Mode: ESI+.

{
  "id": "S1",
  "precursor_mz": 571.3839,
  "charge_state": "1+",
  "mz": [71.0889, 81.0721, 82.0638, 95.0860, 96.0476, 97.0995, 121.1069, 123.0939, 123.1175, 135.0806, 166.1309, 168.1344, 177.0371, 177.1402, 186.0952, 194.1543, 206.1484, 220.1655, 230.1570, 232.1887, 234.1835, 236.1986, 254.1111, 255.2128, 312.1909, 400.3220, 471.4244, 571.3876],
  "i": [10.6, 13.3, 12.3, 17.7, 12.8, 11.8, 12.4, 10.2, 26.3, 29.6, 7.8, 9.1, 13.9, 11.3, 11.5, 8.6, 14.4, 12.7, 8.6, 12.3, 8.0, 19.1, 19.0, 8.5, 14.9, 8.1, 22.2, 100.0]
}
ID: Low-mass fragments fit 123.1175 C9H15+, 95.0860 C7H11+. RT 258 s.

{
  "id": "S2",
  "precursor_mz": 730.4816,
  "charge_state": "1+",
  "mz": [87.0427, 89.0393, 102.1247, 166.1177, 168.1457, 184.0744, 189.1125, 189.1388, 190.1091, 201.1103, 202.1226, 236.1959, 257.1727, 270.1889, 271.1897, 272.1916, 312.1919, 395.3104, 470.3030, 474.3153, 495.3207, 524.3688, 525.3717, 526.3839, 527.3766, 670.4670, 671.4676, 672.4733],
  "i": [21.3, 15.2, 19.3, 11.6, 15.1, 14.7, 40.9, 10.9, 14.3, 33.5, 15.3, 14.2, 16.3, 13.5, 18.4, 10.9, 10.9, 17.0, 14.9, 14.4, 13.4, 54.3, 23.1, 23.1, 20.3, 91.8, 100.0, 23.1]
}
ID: Low-mass fragments fit 89.0393 C7H5+, 87.0427 C4H7O2+. Formula candidates: C49H64NO4+, score 0.15. RT 269 s.

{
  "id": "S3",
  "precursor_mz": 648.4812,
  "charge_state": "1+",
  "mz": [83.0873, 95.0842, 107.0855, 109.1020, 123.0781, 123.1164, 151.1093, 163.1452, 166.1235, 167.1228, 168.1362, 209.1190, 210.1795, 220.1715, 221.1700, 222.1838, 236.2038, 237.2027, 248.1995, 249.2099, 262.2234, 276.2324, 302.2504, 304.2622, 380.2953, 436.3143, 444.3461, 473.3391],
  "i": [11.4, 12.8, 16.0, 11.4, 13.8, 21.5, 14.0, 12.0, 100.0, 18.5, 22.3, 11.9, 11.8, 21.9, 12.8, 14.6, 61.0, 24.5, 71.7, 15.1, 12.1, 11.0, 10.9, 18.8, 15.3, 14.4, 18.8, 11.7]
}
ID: Low-mass fragments fit 166.1235 C10H16NO+, 109.1020 C8H13+, 107.0855 C8H11+. RT 279 s.

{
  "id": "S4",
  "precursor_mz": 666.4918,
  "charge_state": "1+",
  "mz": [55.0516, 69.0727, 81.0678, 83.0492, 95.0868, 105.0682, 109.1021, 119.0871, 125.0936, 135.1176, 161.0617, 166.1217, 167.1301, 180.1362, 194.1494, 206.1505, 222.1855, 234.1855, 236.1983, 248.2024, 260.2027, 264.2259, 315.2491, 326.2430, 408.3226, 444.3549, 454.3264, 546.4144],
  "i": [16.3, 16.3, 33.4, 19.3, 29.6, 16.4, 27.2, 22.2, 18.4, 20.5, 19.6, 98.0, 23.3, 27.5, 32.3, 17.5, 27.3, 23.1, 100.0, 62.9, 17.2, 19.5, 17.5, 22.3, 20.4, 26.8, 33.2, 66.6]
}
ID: Low-mass fragments fit 135.1176 C10H15+, 109.1021 C8H13+, 95.0868 C7H11+. RT 250 s.

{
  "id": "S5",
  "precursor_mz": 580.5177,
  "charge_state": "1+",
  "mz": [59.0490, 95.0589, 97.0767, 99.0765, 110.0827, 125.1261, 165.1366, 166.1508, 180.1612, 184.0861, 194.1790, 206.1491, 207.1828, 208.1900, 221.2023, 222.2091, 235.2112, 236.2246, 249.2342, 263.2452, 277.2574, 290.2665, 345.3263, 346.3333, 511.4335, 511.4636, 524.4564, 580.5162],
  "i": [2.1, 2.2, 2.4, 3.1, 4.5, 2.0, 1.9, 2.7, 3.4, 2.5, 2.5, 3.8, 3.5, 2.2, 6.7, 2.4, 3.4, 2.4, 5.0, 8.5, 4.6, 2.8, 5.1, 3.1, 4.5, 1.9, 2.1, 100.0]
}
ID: Neutral losses: C4H8 to 524.4564. Low-mass fragments fit 97.0767 C5H9N2+, 59.0490 C3H7O+. RT 274 s.

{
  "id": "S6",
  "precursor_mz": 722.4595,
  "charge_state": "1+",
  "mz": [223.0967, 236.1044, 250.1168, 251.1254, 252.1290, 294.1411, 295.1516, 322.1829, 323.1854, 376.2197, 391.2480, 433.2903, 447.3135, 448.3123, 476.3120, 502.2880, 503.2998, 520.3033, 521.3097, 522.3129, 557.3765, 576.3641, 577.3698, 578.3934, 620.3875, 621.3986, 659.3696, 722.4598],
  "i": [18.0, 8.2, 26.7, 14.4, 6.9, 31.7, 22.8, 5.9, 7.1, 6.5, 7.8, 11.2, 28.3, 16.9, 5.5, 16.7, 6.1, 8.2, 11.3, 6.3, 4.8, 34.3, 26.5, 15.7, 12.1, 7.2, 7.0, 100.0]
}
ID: Not annotated. RT 250 s.

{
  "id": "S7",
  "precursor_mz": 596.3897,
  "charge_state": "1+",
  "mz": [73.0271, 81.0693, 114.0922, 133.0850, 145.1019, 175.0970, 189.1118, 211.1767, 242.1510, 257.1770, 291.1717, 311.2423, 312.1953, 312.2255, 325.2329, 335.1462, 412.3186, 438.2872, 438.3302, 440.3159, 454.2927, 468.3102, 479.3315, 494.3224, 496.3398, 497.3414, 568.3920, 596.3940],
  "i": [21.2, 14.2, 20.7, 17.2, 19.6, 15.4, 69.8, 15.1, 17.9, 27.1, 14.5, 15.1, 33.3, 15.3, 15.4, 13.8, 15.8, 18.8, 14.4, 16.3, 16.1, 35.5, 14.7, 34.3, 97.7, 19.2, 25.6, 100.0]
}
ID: Low-mass fragments fit 145.1019 C11H13+, 114.0922 C6H12NO+, 73.0271 C3H5O2+. RT 262 s.

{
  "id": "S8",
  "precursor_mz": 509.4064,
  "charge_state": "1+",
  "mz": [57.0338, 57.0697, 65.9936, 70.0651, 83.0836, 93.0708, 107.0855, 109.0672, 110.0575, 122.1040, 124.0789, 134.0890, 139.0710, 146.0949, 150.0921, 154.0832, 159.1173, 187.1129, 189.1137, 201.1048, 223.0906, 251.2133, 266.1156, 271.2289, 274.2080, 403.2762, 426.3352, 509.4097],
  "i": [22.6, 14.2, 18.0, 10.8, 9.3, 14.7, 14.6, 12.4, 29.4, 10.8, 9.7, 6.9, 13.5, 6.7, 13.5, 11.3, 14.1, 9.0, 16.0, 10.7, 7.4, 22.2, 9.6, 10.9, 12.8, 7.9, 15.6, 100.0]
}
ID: Low-mass fragments fit 159.1173 C12H15+, 150.0921 C9H12NO+, 107.0855 C8H11+, 93.0708 C7H9+, 70.0651 C4H8N+, 57.0697 C4H9+, 57.0338 C3H5O+. Commonly read as 70.0651 (proline immonium), though other structures fit. RT 254 s.

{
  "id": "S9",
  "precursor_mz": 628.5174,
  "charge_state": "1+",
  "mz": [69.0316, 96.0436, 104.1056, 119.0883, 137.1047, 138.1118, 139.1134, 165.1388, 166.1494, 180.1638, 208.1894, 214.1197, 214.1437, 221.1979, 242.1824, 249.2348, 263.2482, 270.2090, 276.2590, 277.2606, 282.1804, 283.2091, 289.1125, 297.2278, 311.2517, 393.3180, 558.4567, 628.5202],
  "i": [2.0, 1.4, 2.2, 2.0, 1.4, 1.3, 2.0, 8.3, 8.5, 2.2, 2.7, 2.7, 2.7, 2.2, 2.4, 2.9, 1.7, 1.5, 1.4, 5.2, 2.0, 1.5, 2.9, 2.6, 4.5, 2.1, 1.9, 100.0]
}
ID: Low-mass fragments fit 165.1388 C10H17N2+, 104.1056 C5H14NO+. Commonly read as 104.1056 (choline), though other structures fit. RT 279 s.

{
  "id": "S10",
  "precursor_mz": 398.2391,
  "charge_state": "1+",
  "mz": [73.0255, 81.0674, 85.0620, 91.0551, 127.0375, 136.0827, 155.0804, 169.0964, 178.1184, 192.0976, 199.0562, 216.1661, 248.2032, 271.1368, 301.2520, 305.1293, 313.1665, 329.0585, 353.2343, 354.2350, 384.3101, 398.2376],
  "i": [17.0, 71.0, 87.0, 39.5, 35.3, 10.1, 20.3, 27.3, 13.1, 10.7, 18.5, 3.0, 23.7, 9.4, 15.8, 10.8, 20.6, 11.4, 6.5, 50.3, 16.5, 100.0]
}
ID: Ion formula probably C21H33N3NaO3+. Another ion of the same compound would help confirm this. RT 361 s.
Peaks: 91.0551: C7H7+; 155.0804: C7H11N2O2+; 169.0964: C8H13N2O2+; 192.0976: C9H15NNaO2+; 398.2376: C21H33N3NaO3+ precursor

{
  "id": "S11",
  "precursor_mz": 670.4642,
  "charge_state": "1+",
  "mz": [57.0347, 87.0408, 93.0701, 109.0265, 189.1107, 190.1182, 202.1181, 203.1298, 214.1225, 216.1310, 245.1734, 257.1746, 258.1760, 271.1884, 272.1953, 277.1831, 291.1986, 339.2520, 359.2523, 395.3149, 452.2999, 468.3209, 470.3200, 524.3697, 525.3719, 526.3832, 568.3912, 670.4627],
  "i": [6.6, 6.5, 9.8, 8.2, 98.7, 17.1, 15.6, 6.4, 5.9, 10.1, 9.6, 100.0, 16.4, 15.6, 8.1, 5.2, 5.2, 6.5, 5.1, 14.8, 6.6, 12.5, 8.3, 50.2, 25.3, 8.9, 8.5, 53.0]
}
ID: Low-mass fragments fit 93.0701 C7H9+, 57.0347 C3H5O+. RT 289 s.

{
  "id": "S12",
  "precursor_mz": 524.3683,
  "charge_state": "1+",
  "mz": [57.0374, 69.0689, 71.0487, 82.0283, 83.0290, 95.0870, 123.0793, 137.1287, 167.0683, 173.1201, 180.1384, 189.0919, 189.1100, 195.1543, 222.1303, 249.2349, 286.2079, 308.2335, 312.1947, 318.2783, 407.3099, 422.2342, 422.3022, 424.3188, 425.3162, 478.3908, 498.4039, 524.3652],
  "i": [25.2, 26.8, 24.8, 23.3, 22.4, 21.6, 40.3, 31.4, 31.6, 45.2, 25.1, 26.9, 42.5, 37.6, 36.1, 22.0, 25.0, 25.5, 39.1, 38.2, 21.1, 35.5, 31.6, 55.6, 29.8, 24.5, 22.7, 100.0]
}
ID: Low-mass fragments fit 69.0689 C5H9+. RT 267 s.

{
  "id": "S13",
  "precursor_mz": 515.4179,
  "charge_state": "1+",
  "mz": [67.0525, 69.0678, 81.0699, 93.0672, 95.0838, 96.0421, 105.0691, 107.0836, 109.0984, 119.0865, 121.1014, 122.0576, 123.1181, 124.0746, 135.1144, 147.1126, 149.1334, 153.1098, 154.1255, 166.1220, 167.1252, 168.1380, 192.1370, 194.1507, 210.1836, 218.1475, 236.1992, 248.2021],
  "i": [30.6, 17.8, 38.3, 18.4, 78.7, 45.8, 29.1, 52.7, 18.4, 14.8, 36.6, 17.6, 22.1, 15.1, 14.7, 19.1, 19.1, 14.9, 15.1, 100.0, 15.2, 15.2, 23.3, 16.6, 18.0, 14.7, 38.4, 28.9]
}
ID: Low-mass fragments fit 149.1334 C11H17+, 123.1181 C9H15+, 121.1014 C9H13+, 81.0699 C6H9+. RT 260 s.

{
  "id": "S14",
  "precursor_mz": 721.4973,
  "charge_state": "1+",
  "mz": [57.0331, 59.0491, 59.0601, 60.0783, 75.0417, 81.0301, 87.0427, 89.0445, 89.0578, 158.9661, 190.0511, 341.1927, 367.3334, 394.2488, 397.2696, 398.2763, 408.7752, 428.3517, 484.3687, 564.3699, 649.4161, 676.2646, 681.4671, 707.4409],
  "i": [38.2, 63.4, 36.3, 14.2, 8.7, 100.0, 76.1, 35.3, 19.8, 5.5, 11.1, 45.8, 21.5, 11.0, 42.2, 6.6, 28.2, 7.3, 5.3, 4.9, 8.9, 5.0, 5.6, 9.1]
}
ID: Low-mass fragments fit 87.0427 C4H7O2+, 59.0601 C2H7N2+, 59.0491 C3H7O+, 57.0331 C3H5O+. RT 322 s.

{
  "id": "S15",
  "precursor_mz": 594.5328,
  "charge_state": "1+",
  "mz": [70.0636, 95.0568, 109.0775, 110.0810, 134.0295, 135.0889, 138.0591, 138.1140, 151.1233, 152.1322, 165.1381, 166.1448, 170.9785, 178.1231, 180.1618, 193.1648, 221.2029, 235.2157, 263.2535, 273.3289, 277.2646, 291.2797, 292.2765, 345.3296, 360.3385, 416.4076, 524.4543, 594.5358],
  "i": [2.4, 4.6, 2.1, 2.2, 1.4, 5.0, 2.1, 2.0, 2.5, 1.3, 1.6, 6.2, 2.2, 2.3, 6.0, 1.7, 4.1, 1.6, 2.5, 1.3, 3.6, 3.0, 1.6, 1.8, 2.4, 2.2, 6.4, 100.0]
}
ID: Low-mass fragments fit 151.1233 C9H15N2+, 70.0636 C4H8N+. Commonly read as 70.0636 (proline immonium), though other structures fit. RT 283 s.

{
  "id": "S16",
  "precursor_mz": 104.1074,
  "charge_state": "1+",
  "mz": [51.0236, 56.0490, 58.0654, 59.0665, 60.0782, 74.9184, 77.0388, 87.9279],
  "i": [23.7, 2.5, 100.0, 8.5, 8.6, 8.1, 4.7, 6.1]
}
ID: Composition C5H14NO+; not identified further. Likely class: Organonitrogen compounds. This scan alone may not settle the call. RT 343 s.
Peaks: 58.0654: C3H8N+ loss of C2H6O

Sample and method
Study organism: Marine sponges, algae and tunicates
Preparation in this study: Ethanol extracts partitioned with n-BuOH, analysed by UPLC-QTOF-MS/MS (Agilent 6545); pure compounds run as authentic standards.
Study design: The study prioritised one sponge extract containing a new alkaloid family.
This injection: method: UPLC-QTOF MS/MS, Agilent 6545; extract: n-BuOH partition of EtOH extract; material: marine sponge n-BuOH extract
Study: Marine Specimens Lab
